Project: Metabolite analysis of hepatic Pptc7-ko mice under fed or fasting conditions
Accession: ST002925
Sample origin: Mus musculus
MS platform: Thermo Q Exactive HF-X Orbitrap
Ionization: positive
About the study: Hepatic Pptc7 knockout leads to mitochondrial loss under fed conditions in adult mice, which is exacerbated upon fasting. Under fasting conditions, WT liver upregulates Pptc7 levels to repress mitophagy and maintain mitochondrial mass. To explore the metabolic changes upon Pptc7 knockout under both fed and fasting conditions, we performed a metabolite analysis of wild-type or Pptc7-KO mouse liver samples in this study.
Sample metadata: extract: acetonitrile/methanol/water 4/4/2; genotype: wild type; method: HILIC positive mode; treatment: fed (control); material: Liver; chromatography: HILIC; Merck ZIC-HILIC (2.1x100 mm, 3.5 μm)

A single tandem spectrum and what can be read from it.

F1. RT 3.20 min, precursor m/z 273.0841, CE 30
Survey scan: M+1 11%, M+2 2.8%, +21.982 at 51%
137.046/100%[C5H5N4O+ (loss of C5H4N4O)]
Annotation: [2M+H]+ of C5H4N4O; best candidate, uncertain: Hypoxanthine, Oc1ncnc2nc[nH]c12. Class: Imidazopyrimidines. This ion alone may not settle the call. (p = 0.62)
